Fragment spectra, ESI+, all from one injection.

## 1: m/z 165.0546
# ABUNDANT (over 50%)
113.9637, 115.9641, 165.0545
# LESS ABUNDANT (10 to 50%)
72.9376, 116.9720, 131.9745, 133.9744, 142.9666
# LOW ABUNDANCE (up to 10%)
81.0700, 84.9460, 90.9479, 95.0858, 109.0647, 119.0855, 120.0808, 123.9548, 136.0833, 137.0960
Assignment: Small ions: 109.0647 C7H9O+. Elutes at 3.9 min.

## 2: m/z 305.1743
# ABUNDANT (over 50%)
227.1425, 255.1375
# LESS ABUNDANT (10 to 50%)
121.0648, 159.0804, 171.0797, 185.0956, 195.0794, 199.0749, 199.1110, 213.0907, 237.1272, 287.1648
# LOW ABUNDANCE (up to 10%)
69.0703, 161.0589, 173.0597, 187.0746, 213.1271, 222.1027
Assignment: Small ions: 121.0648 C8H9O+, 69.0703 C5H9+. Elutes at 3.9 min.

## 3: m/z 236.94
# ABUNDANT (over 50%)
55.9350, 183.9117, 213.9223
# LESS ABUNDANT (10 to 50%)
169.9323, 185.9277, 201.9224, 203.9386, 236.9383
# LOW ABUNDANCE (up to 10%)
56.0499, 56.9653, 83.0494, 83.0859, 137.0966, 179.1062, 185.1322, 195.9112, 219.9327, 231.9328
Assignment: Likely inorganic or metal-containing ion. Elutes at 3.9 min.

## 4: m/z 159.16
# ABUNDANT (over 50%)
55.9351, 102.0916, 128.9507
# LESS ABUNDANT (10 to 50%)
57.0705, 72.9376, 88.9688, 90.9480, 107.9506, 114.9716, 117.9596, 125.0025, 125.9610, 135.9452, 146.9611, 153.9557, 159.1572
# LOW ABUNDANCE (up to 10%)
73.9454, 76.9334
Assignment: Small ions: 102.0916 C5H12NO+. Elutes at 3.9 min.

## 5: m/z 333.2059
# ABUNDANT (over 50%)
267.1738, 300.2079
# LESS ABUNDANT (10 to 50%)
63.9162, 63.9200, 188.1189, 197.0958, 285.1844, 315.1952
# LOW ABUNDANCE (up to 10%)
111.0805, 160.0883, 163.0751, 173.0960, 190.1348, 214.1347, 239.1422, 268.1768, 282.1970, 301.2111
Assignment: Small ions: 111.0805 C7H11O+. Elutes at 3.9 min.

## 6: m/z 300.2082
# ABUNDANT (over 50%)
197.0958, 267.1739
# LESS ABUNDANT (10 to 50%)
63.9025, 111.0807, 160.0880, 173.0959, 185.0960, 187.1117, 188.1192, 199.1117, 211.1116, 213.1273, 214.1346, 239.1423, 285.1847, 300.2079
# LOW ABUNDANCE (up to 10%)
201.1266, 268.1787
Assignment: Reads as calcium adduct ion (CaC14H32N2O2+). Elutes at 3.9 min.

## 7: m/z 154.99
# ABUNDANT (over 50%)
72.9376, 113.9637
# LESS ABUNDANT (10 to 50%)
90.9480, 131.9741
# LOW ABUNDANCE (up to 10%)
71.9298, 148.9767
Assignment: Likely inorganic or metal-containing ion. Elutes at 3.9 min.

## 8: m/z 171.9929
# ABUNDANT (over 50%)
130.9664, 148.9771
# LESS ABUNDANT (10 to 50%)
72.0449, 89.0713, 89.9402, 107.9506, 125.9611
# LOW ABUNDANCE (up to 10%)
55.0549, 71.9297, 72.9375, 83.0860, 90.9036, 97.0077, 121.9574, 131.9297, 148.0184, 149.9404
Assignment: Likely inorganic or metal-containing ion. Elutes at 3.9 min.

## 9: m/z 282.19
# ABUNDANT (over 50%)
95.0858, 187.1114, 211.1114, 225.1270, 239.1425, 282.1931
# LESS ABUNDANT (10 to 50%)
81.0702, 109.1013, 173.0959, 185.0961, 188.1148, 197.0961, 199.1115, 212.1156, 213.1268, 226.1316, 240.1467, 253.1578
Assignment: Small ions: 109.1013 C8H13+, 95.0858 C7H11+, 81.0702 C6H9+. Elutes at 3.9 min.

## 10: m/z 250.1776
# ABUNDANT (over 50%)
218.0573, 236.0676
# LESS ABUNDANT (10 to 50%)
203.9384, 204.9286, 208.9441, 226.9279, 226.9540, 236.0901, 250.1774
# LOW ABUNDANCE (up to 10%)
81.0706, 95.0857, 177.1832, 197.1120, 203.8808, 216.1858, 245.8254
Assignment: Likely inorganic or metal-containing ion. A better scan would help confirm this. Elutes at 4.0 min.

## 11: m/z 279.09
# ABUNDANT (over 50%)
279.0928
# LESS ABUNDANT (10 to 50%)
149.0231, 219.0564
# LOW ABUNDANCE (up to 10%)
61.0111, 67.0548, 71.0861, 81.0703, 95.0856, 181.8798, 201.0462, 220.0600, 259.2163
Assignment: Small ions: 81.0703 C6H9+. Elutes at 4.0 min.

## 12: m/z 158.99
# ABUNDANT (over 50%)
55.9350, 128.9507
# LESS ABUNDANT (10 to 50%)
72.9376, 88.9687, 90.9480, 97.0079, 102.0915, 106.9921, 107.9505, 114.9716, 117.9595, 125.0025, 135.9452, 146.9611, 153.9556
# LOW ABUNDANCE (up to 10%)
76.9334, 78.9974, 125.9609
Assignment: Likely inorganic or metal-containing ion. Elutes at 4.0 min.

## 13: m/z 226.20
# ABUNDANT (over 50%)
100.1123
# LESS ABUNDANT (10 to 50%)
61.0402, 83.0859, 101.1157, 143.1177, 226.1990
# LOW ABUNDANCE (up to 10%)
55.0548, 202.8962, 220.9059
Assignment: Dicyclohexylurea, O=C(NC1CCCCC1)NC1CCCCC1; C13H24N2O, [M+H]+. No standard was run. Likely class: Organic carbonic acids and derivatives. What was isolated is the M+1 isotope of that ion. Elutes at 4.0 min.

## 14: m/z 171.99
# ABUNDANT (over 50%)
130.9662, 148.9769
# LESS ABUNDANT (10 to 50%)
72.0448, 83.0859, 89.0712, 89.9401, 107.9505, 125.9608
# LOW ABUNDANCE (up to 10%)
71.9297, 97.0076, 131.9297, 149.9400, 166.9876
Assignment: Likely inorganic or metal-containing ion. Elutes at 4.0 min.

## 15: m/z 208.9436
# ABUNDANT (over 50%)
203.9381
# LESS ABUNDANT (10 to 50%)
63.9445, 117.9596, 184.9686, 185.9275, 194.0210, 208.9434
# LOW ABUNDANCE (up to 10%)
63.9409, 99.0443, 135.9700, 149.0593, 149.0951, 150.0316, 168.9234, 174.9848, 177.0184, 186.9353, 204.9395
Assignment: Likely inorganic or metal-containing ion. Elutes at 4.0 min.

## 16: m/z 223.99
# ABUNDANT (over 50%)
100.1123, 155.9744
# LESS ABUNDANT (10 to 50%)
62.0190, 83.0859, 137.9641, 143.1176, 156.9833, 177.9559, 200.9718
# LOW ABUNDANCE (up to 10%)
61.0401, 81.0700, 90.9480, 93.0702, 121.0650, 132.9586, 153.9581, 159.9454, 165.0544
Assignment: Likely inorganic or metal-containing ion. A better scan would help confirm this. Elutes at 4.0 min.

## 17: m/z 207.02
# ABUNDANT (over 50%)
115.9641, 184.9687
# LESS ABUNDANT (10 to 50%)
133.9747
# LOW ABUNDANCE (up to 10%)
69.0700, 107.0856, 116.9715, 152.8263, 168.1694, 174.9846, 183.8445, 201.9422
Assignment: Likely inorganic or metal-containing ion. Elutes at 4.0 min.

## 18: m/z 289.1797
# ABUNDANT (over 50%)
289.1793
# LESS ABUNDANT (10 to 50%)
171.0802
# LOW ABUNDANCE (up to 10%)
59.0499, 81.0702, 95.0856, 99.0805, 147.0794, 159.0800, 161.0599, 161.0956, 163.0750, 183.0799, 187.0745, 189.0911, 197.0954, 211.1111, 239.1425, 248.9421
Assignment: Small ions: 99.0805 C6H11O+, 95.0856 C7H11+, 81.0702 C6H9+. Elutes at 4.1 min.

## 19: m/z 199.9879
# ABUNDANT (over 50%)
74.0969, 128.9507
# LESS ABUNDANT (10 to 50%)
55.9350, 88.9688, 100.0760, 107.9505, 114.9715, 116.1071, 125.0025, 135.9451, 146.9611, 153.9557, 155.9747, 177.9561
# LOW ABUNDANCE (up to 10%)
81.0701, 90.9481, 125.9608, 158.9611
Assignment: Reads as iron adduct ion (FeC5H8N2O3+). Elutes at 4.1 min.

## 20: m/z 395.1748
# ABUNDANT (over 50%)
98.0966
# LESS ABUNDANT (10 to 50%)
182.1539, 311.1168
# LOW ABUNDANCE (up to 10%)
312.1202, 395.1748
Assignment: Small ions: 98.0966 C6H12N+. Elutes at 4.2 min.

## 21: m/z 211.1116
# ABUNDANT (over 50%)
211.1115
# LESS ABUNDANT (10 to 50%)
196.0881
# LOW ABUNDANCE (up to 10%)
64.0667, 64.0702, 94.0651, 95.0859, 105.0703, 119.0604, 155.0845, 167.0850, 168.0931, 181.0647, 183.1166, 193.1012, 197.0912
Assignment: No annotation. Elutes at 4.2 min.

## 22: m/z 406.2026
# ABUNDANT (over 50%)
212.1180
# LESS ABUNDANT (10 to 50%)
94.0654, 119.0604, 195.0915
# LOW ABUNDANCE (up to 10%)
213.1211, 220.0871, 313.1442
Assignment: Small ions: 119.0604 C7H7N2+, 94.0654 C6H8N+. Elutes at 4.2 min.

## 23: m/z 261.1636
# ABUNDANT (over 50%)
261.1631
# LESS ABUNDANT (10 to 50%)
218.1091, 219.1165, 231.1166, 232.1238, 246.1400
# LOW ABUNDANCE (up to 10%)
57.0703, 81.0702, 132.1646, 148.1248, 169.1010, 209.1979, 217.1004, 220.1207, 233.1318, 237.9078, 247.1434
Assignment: Unknown. Elutes at 4.2 min.

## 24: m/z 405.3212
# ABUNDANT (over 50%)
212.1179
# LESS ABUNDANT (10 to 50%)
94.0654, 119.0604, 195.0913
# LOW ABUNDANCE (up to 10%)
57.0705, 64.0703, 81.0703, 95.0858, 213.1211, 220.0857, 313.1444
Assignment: Small ions: 119.0604 C7H7N2+, 94.0654 C6H8N+. Elutes at 4.2 min.

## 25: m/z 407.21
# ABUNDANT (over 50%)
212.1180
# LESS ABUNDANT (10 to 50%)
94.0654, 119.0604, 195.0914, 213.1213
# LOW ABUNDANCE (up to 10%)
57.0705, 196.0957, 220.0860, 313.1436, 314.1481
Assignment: Small ions: 119.0604 C7H7N2+, 94.0654 C6H8N+. Elutes at 4.2 min.

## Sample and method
Sample origin: Euphorbiaceae
Instrument: Q-Exactive Plus
Preparation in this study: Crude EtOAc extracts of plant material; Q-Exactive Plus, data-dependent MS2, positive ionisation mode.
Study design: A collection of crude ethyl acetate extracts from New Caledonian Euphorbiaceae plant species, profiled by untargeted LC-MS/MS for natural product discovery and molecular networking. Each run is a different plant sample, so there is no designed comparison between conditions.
Extract: ethyl acetate
Setting: New Caledonia
Method: Q-Exactive Plus, ddMS2, positive mode
Material: plant crude extract
Study: New Caledonian Euphorbiaceae part1
MassIVE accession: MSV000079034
